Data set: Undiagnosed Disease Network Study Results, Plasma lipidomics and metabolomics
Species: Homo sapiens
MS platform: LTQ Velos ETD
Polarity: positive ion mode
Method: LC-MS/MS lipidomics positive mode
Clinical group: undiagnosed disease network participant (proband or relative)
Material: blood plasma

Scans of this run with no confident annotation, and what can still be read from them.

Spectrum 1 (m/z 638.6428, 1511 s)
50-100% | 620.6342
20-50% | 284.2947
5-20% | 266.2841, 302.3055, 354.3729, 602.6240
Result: Likely the lipid Cer 41:0;O2 (C41H83NO3, [M+H]+). Estimated probability 0.82.
Assigned peaks: 620.6342 C41H82NO2+ (H2O lost); 602.6240 C41H80NO+ (2 H2O lost); 354.3729 C23H48NO+; 302.3055 C18H40NO2+; 284.2947 C18H38NO+; 266.2841 C18H36N+

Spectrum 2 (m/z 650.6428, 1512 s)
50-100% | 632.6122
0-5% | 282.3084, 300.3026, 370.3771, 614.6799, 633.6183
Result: Candidate ion formulas, none certain: C42H84NO3+ (48% of fragment height). If right, neutral C42H83NO3, [M+H]+. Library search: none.

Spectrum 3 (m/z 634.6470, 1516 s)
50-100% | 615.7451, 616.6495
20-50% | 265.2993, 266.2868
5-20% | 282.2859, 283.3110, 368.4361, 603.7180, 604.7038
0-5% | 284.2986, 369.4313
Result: Best ion formula, uncertain: C42H84NO2+. A better scan would help confirm this. Much of the strong signal is not assigned to this ion.

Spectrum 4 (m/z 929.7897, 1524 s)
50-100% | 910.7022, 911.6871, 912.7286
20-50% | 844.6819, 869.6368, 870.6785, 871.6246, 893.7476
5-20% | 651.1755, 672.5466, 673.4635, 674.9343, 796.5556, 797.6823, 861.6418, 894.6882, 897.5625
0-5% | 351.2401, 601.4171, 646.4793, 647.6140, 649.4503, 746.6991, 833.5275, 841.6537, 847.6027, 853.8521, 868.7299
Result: Best ion formula, uncertain: C57H105N2O7+. Another ion of the same compound would help confirm this.

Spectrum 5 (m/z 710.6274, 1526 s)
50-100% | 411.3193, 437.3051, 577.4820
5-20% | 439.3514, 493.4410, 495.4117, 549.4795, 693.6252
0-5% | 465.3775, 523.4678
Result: Best ion formula, uncertain: C43H84NO6+. A better scan would help confirm this. Much of the strong signal is not assigned to this ion.

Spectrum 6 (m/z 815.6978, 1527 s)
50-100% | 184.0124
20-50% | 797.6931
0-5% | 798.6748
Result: Tentatively the lipid SM 42:1;O2 (C47H95N2O6P, [M+H]+). A better scan would help confirm this. Estimated probability 0.67.
Assigned peaks: 798.6748 C47H93NO6P+ (NH3 lost)

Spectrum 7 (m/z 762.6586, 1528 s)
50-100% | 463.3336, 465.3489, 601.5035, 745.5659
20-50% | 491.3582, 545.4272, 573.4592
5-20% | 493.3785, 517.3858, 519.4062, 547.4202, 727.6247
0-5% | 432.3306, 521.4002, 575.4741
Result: The ion is C47H88NO6+. A better scan would help confirm this.

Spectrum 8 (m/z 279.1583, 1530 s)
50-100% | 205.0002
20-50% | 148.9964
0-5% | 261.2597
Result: The ion is C16H23O4+. A better scan would help confirm this. Much of the strong signal is not assigned to this ion.

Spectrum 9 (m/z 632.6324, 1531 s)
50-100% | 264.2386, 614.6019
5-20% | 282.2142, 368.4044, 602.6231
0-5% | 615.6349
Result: Reads as inorganic or metal-containing ion. Estimated probability 0.80.

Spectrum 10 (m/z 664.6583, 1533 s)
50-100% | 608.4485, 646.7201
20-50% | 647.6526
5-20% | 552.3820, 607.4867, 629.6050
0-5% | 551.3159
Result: Best ion formula, uncertain: C43H86NO3+. A better scan would help confirm this. Much of the strong signal is not assigned to this ion.

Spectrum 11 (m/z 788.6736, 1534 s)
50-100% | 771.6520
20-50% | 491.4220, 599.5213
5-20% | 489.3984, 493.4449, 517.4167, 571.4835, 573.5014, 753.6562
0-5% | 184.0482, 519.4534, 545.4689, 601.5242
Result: The ion is C49H90NO6+. A better scan would help confirm this.

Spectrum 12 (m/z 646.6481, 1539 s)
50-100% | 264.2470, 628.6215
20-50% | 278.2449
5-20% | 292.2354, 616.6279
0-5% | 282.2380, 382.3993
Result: Best ion formula, uncertain: C43H84NO2+. A better scan would help confirm this.

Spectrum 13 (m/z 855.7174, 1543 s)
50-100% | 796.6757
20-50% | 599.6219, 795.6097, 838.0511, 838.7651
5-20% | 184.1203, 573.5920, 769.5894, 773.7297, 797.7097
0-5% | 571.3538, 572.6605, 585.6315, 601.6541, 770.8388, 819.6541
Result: Best ion formula, uncertain: C53H95N2O6+. Another ion of the same compound would help confirm this.

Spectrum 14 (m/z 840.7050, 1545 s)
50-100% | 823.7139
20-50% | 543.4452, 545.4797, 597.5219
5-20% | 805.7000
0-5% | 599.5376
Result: Best ion formula, uncertain: C53H94NO6+. Much of the strong signal is not assigned to this ion.

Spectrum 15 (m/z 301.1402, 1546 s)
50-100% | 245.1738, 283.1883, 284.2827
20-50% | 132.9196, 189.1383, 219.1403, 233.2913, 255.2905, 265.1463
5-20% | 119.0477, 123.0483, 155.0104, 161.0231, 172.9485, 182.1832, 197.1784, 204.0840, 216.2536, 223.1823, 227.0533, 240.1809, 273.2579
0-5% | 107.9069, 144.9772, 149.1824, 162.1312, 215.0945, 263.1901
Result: Best ion formula, uncertain: C16H22NaO4+. A better scan would help confirm this. Much of the strong signal is not assigned to this ion.

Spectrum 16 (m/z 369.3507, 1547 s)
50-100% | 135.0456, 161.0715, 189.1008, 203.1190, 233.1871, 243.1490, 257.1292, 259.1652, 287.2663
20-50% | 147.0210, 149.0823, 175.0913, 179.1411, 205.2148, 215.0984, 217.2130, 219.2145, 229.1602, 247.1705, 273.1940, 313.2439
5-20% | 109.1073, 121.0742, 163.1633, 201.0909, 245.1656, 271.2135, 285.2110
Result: The ion is C27H45+. A better scan would help confirm this. Much of the strong signal is not assigned to this ion.

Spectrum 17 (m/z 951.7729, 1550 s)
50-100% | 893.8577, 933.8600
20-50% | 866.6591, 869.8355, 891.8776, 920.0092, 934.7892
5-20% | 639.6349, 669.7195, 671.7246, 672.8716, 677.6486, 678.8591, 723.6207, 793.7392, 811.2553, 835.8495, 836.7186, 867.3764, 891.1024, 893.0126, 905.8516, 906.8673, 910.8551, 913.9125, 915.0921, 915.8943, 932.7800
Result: Best ion formula, uncertain: C59H103N2O7+. Another ion of the same compound would help confirm this.

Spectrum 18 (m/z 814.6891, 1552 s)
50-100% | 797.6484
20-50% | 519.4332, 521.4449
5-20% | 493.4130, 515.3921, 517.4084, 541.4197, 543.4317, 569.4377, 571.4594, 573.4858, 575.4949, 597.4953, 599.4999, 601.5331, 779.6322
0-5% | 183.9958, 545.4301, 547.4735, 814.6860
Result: The ion is C51H92NO6+.

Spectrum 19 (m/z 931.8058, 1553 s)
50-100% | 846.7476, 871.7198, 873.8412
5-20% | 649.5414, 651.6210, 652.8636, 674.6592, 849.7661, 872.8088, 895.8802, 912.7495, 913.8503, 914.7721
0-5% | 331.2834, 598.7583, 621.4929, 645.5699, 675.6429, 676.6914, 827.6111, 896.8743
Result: Best ion formula, uncertain: C57H107N2O7+. Another ion of the same compound would help confirm this.
